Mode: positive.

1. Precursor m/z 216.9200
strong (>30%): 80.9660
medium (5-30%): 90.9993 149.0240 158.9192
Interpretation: Likely inorganic or metal-containing ion. A better scan would help confirm this. Estimated probability 0.78. Eluted at 1.8 min.

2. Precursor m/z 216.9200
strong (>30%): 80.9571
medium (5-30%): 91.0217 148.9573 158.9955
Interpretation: Likely inorganic or metal-containing ion. Estimated probability 0.80. Eluted at 1.8 min.

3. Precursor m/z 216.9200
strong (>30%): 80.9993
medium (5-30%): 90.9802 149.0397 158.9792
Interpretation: Likely inorganic or metal-containing ion. A better scan would help confirm this. Estimated probability 0.78. Eluted at 1.8 min.

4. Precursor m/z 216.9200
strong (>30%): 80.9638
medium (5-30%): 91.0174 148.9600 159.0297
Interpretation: Likely inorganic or metal-containing ion. A better scan would help confirm this. Estimated probability 0.78. Eluted at 1.8 min.

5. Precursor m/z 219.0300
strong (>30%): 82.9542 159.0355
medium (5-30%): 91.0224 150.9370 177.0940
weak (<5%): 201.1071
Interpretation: Likely inorganic or metal-containing ion. A better scan would help confirm this. Estimated probability 0.78. Eluted at 1.8 min.

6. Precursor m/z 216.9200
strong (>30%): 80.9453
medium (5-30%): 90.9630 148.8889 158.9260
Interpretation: Likely inorganic or metal-containing ion. Estimated probability 0.65. Eluted at 1.8 min.

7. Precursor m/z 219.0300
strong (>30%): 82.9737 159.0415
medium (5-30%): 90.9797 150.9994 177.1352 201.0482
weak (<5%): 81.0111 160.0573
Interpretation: Likely inorganic or metal-containing ion. A better scan would help confirm this. Estimated probability 0.78. Eluted at 1.8 min.

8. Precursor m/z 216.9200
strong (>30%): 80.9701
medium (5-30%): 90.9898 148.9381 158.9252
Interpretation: Likely inorganic or metal-containing ion. Estimated probability 0.80. Eluted at 1.8 min.

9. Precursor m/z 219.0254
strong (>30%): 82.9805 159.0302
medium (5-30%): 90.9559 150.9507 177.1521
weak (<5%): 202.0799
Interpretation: Likely inorganic or metal-containing ion. A better scan would help confirm this. Estimated probability 0.78. Eluted at 1.9 min.

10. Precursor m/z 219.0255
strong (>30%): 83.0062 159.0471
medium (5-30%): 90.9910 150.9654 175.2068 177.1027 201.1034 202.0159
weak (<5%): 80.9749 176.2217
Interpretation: Likely inorganic or metal-containing ion. A better scan would help confirm this. Estimated probability 0.75. Eluted at 1.9 min.

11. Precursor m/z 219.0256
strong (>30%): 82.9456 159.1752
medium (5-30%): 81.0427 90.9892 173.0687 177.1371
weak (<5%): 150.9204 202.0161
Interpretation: Likely inorganic or metal-containing ion. A better scan would help confirm this. Estimated probability 0.78. Eluted at 1.9 min.

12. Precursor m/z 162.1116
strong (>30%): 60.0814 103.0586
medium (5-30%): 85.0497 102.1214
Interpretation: Ion formula probably C7H16NO3+. A better scan would help confirm this. Much of the strong signal is not assigned to this ion. Eluted at 1.9 min.

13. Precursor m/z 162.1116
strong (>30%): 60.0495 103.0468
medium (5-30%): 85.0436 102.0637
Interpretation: Ion formula probably C7H16NO3+. A better scan would help confirm this. Much of the strong signal is not assigned to this ion. Eluted at 1.9 min.

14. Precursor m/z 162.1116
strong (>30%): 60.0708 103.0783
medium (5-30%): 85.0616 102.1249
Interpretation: Ion formula probably C7H16NO3+. A better scan would help confirm this. Much of the strong signal is not assigned to this ion. Eluted at 1.9 min.

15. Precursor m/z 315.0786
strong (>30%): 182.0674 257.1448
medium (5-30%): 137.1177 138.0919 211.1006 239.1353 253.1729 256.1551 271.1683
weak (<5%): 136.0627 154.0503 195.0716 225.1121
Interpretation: Ion formula probably C10H16N2NaO8+. A better scan would help confirm this. Much of the strong signal is not assigned to this ion. Eluted at 1.9 min.

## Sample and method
Organism or sample type: Homo sapiens
Mass spectrometer: LTQ Orbitrap Velos (Thermo Scientific)
Study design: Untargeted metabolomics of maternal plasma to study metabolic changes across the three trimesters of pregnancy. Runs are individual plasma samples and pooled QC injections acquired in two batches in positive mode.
Material: maternal plasma
Data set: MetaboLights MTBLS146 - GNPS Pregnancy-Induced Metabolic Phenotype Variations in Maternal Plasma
